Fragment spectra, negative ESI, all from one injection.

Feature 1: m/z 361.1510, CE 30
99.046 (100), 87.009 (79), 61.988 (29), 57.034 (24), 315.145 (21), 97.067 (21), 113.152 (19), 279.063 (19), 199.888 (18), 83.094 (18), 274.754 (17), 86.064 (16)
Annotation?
Mass differences fit CH2O2 to 315.145. Fragments with one fitting formula: 97.067 C6H9O-, 87.009 C3H3O3-, 57.034 C3H5O-. No formula scored well. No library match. RT = 7.6 min

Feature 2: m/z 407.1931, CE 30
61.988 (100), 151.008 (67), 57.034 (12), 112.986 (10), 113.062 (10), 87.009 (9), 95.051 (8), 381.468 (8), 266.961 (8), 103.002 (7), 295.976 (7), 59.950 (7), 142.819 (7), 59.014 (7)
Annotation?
Fragments with one fitting formula: 87.009 C3H3O3-, 59.014 C2H3O2-, 57.034 C3H5O-. No formula scored well. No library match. RT = 7.7 min

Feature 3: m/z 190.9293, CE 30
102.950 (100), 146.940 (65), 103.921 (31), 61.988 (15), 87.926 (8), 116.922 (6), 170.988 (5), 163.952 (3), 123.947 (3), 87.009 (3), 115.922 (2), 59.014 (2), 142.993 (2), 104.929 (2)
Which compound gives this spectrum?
Reads as inorganic or metal-containing ion. RT = 7.7 min

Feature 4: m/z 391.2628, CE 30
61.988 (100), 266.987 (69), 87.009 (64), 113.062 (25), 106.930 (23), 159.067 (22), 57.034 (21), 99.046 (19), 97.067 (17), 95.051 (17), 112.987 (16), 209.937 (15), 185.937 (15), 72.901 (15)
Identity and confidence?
Fragments with one fitting formula: 95.051 C6H7O-, 87.009 C3H3O3-, 57.034 C3H5O-. No formula scored well. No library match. RT = 7.8 min

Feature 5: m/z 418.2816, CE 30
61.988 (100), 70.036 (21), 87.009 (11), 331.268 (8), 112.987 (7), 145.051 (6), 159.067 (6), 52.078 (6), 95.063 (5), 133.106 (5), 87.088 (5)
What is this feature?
Formula candidates: C21H40NO7- (score 0.67, explains 49%). If C21H40NO7-: fragments: 159.067 C7H11O4-, 145.051 C6H9O4-, 87.009 C3H3O3-. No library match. RT = 7.8 min

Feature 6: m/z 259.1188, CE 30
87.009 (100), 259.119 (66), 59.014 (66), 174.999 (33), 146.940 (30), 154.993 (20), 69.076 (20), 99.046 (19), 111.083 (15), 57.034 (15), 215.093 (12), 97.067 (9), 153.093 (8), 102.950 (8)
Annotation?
Best ion formula, uncertain: C12H19O6-. The spectrum may be mixed. RT = 7.8 min.
Assigned peaks: 57.034: C3H5O- | 59.014: C2H3O2- | 87.009: C3H3O3- (C9H16O3 lost) | 97.067: C6H9O- (C6H10O5 lost) | 153.093: C9H13O2- (C3H6O4 lost) | 215.093: C10H15O5- (C2H4O lost) | 259.119: precursor

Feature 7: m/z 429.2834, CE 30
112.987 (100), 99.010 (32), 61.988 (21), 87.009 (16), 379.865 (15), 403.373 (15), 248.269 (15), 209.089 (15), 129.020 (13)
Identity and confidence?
Fragments with one fitting formula: 129.020 C5H5O4-, 87.009 C3H3O3-. No formula scored well. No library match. RT = 7.8 min

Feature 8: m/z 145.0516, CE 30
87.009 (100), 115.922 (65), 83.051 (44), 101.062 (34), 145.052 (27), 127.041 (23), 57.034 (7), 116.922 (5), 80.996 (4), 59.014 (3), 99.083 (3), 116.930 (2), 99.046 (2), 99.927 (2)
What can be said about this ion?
Best ion formula, uncertain: C6H9O4-. RT = 7.9 min.
Assigned peaks: 57.034: C3H5O- (C3H4O3 lost) | 83.051: C5H7O- (CH2O3 lost) | 87.009: C3H3O3- (C3H6O lost) | 101.062: C5H9O2- (CO2 lost) | 127.041: C6H7O3- (H2O lost) | 145.052: precursor

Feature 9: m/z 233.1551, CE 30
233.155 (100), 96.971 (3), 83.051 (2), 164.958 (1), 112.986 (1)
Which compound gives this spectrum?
Best ion formula, uncertain: C15H21O2-. This scan alone may not settle the call. RT = 7.9 min

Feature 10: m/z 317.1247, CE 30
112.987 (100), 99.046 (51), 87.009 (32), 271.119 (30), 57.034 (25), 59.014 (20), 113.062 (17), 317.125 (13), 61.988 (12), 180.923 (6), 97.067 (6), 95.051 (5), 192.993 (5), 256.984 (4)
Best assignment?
Best ion formula, uncertain: C14H21O8-. The call may need more than this one scan. RT = 7.9 min.
Assigned peaks: 57.034: C3H5O- | 59.014: C2H3O2- | 87.009: C3H3O3- | 95.051: C6H7O- | 97.067: C6H9O- | 99.046: C5H7O2- | 113.062: C6H9O2- | 271.119: C13H19O6- (CH2O2 lost) | 317.125: precursor

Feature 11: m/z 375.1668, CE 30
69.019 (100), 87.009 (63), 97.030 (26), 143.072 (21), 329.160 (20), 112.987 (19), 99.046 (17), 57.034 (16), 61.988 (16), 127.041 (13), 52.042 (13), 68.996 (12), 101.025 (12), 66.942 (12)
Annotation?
Fragments with one fitting formula: 143.072 C7H11O3-, 87.009 C3H3O3-, 57.034 C3H5O-. No formula scored well. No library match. The spectrum may be mixed. RT = 7.9 min

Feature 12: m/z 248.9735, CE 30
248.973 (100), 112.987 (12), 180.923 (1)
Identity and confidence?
Reads as inorganic or metal-containing ion. RT = 7.9 min

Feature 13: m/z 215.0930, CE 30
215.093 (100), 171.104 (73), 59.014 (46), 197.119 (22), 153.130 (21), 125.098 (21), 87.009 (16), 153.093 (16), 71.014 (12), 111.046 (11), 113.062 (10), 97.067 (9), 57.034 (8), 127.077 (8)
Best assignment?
Best ion formula, uncertain: C10H15O5-. The spectrum may be mixed. RT = 7.9 min.
Assigned peaks: 57.034: C3H5O- (C7H10O4 lost) | 59.014: C2H3O2- (C8H12O3 lost) | 71.014: C3H3O2- (C7H12O3 lost) | 87.009: C3H3O3- (C7H12O2 lost) | 97.067: C6H9O- (C4H6O4 lost) | 111.046: C6H7O2- (C4H8O3 lost) | 113.062: C6H9O2- (C4H6O3 lost) | 125.098: C8H13O- (C2H2O4 lost) | 127.077: C7H11O2- (C3H4O3 lost) | 153.093: C9H13O2- (CH2O3 lost) | 171.104: C9H15O3- (CO2 lost) | 215.093: precursor

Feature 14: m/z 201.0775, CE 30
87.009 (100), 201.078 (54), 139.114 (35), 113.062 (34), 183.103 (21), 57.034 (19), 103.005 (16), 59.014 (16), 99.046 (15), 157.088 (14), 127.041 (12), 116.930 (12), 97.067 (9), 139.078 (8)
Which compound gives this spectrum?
Best ion formula, uncertain: C9H13O5-. RT = 7.9 min.
Assigned peaks: 57.034: C3H5O- (C6H8O4 lost) | 59.014: C2H3O2- (C7H10O3 lost) | 87.009: C3H3O3- (C6H10O2 lost) | 97.067: C6H9O- (C3H4O4 lost) | 127.041: C6H7O3- (C3H6O2 lost) | 139.078: C8H11O2- (CH2O3 lost) | 157.088: C8H13O3- (CO2 lost) | 201.078: precursor

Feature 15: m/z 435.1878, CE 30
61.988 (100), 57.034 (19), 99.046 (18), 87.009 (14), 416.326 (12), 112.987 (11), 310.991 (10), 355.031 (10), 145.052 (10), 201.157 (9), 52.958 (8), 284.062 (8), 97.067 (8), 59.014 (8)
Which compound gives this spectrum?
Fragments with one fitting formula: 87.009 C3H3O3-, 59.014 C2H3O2-, 57.034 C3H5O-. No formula scored well. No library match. RT = 7.9 min

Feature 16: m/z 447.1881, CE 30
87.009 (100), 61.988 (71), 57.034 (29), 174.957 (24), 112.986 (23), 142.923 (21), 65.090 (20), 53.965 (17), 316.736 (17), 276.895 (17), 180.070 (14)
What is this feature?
Fragments with one fitting formula: 87.009 C3H3O3-, 57.034 C3H5O-. No formula scored well. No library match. The spectrum may be mixed. RT = 7.9 min

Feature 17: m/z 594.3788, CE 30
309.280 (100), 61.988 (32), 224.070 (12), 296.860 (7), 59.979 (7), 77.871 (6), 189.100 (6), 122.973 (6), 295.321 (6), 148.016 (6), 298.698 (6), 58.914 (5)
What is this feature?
Best ion formula, uncertain: C29H57NO9P-. RT = 7.9 min.
Assigned peaks: 148.016: C4H7NO3P- | 224.070: C7H15NO5P- | 309.280: C20H37O2-

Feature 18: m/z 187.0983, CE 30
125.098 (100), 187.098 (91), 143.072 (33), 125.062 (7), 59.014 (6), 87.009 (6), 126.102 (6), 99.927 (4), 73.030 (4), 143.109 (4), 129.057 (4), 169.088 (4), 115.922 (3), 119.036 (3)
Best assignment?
Best ion formula, uncertain: C9H15O4-. The call may need more than this one scan. RT = 8.0 min.
Assigned peaks: 59.014: C2H3O2- (C7H12O2 lost) | 73.030: C3H5O2- (C6H10O2 lost) | 87.009: C3H3O3- (C6H12O lost) | 125.062: C7H9O2- (C2H6O2 lost) | 125.098: C8H13O- (CH2O3 lost) | 143.072: C7H11O3- (C2H4O lost) | 187.098: precursor

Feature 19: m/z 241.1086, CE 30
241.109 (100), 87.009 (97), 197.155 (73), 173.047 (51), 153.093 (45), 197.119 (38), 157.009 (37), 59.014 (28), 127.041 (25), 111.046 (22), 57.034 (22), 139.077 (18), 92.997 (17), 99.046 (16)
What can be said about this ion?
Best ion formula, uncertain: C12H17O5-. This ion alone may not settle the call. The spectrum may be mixed. RT = 8.0 min.
Assigned peaks: 57.034: C3H5O- (C9H12O4 lost) | 59.014: C2H3O2- (C10H14O3 lost) | 87.009: C3H3O3- (C9H14O2 lost) | 111.046: C6H7O2- (C6H10O3 lost) | 139.077: C8H11O2- (C4H6O3 lost) | 153.093: C9H13O2- (C3H4O3 lost) | 173.047: C7H9O5- (C5H8 lost) | 197.119: C11H17O3- (CO2 lost) | 241.109: precursor

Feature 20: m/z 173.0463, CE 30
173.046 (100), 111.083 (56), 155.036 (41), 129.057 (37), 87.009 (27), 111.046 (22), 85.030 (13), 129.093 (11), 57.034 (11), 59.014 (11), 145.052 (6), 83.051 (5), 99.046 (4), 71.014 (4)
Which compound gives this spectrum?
Ion formula C7H9O5-; adduct and structure open. RT = 8.0 min.
Assigned peaks: 57.034: C3H5O- (C4H4O4 lost) | 59.014: C2H3O2- (C5H6O3 lost) | 71.014: C3H3O2- (C4H6O3 lost) | 83.051: C5H7O- (C2H2O4 lost) | 85.030: C4H5O2- (C3H4O3 lost) | 87.009: C3H3O3- (C4H6O2 lost) | 111.046: C6H7O2- (CH2O3 lost) | 129.057: C6H9O3- (CO2 lost) | 145.052: C6H9O4- (CO lost) | 155.036: C7H7O4- (H2O lost) | 173.046: precursor

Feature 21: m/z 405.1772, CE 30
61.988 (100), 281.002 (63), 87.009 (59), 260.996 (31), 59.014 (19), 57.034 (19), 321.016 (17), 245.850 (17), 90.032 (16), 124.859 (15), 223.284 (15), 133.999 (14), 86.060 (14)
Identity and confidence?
Fragments with one fitting formula: 87.009 C3H3O3-, 59.014 C2H3O2-, 57.034 C3H5O-. No formula scored well. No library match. The spectrum may be mixed. RT = 8.0 min

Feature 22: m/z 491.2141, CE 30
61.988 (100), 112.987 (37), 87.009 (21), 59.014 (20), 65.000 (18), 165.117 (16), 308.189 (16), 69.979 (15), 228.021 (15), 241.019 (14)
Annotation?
Fragments with one fitting formula: 87.009 C3H3O3-, 59.014 C2H3O2-. No formula scored well. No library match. RT = 8.0 min

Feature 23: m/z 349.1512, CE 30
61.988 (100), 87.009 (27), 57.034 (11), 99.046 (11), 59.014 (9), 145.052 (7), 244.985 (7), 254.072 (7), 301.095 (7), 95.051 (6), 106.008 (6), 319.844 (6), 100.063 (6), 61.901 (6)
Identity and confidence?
Fragments with one fitting formula: 87.009 C3H3O3-, 59.014 C2H3O2-, 57.034 C3H5O-. No formula scored well. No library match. RT = 8.0 min

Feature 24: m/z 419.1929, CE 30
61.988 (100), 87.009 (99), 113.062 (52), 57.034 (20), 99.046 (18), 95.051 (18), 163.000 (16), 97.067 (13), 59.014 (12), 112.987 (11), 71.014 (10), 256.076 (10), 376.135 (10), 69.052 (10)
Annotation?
Probably not a sample metabolite as such: magnesium adduct ion, MgC18H34NO6Cl-. RT = 8.1 min

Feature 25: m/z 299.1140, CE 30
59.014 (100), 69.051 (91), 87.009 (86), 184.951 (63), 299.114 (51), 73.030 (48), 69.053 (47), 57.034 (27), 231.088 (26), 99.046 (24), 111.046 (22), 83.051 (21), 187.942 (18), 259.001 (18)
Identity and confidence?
Fragments with one fitting formula: 87.009 C3H3O3-, 83.051 C5H7O-, 73.030 C3H5O2-, 59.014 C2H3O2-, 57.034 C3H5O-. No formula scored well. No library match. RT = 8.1 min

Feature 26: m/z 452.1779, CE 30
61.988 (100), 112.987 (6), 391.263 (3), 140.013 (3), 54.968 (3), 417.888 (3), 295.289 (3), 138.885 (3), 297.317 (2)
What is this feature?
Formula candidates: C18H30NO12- (score 0.68, explains 41%). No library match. RT = 8.1 min

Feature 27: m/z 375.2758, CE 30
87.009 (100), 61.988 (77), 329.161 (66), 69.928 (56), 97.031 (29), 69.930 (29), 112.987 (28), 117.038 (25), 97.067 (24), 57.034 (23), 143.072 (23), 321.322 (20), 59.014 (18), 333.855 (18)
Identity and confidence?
Best ion formula, uncertain: C20H39O6-. This scan alone may not settle the call. Some main peaks are unassigned, so the spectrum may be mixed. RT = 8.2 min

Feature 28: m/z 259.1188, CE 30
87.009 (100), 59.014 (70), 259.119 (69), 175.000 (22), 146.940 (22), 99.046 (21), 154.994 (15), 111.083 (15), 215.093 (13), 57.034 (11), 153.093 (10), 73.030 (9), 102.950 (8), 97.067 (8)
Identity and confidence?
Best ion formula, uncertain: C12H19O6-. RT = 8.3 min.
Assigned peaks: 57.034: C3H5O- | 59.014: C2H3O2- | 73.030: C3H5O2- (C9H14O4 lost) | 87.009: C3H3O3- (C9H16O3 lost) | 97.067: C6H9O- (C6H10O5 lost) | 99.046: C5H7O2- (C7H12O4 lost) | 111.083: C7H11O- (C5H8O5 lost) | 153.093: C9H13O2- (C3H6O4 lost) | 215.093: C10H15O5- (C2H4O lost) | 259.119: precursor

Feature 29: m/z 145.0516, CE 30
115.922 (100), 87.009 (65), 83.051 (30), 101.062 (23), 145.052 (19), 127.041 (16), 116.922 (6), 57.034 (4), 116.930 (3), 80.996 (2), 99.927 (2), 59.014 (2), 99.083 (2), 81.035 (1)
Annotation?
Best ion formula, uncertain: C6H9O4-. RT = 8.4 min.
Assigned peaks: 57.034: C3H5O- (C3H4O3 lost) | 83.051: C5H7O- (CH2O3 lost) | 87.009: C3H3O3- (C3H6O lost) | 101.062: C5H9O2- (CO2 lost) | 127.041: C6H7O3- (H2O lost) | 145.052: precursor

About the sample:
Species: Homo sapiens
Mass spectrometer: Thermo Q Exactive Orbitrap
Preparation in this study: Cells scraped, lipids extracted with methanol/MTBE/water, upper phase dried; reversed-phase C18 LC on Thermo Q Exactive Orbitrap with positive/negative polarity switching.
Strain: MiaPaCa-2
Extract: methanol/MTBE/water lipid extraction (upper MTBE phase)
Material: pancreatic cancer cells
Sample: chromatography: Reversed phase; Cadenza CD-C18 HPLC column (3.0 μm) 2.0 mm i.d. x 150 mm length (Imtakt, CD025)
Title: The effects of cystine limitation stress adaptation (CLSA) to lipidomics changes in pancreatic cancer cells
